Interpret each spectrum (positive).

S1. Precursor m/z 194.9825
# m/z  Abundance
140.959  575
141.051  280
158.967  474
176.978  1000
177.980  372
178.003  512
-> Reads as inorganic or metal-containing ion. This scan alone may not settle the call. Confidence 0.76. Retention time: 2.4 min.

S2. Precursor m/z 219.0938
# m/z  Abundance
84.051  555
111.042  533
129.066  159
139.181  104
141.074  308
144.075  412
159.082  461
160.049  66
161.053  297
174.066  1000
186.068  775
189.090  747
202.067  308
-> Precursor loses NH3 to 202.067. Fragments with one fitting formula: 144.075 C5H10N3O2+. Formula: undetermined. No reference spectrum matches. Retention time: 2.7 min.

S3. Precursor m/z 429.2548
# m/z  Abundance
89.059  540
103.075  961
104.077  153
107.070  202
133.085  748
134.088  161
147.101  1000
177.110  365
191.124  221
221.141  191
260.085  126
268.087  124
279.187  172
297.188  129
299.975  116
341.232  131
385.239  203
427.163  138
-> Fragments with one fitting formula: 107.070 C4H11O3+, 89.059 C4H9O2+. Commonly read as 89.059 (polyethylene glycol unit), though other structures fit. Formula: undetermined. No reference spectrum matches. Retention time: 2.9 min.

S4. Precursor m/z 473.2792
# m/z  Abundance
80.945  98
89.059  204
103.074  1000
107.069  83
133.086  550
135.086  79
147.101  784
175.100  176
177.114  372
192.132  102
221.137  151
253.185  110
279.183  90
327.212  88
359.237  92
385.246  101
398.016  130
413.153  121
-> Fragments with one fitting formula: 107.069 C4H11O3+, 89.059 C4H9O2+. Commonly read as 89.059 (polyethylene glycol unit), though other structures fit. Formula: undetermined. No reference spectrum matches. Retention time: 3.0 min.

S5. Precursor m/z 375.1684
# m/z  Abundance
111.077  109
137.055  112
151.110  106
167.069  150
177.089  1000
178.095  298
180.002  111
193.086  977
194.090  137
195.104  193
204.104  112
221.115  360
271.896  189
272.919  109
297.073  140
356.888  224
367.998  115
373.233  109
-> Precursor loses C6H12O6 to 195.104. Formula: undetermined. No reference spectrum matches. Retention time: 3.1 min.

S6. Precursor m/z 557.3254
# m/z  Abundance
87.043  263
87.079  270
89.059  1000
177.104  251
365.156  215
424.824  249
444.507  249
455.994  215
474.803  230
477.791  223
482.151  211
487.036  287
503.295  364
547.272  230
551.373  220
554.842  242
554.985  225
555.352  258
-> Precursor loses 3 H2O to 503.295. Fragments with one fitting formula: 89.059 C4H9O2+, 87.043 C4H7O2+. Commonly read as 89.059 (polyethylene glycol unit), though other structures fit. Formula: undetermined. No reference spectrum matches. Retention time: 5.1 min.

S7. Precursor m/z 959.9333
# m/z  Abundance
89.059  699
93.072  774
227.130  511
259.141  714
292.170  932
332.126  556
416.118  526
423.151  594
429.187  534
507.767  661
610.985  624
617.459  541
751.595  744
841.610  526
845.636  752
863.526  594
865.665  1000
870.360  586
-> Fragments with one fitting formula: 93.072 C7H9+, 89.059 C4H9O2+. Commonly read as 89.059 (polyethylene glycol unit), though other structures fit. Formula: undetermined. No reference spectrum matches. Retention time: 5.5 min.

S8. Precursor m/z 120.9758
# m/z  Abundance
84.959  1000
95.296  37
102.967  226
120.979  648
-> Reads as inorganic or metal-containing ion. This scan alone may not settle the call. Confidence 0.75. Retention time: 6.2 min.

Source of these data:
Species: Homo sapiens
Instrument: maXis
Material: facial skin swab
Method: C18 reverse phase, ESI positive, maXis
Extract: ethanol-water 1:1
Clinical group: healthy
Data set: Shiseido skin samples
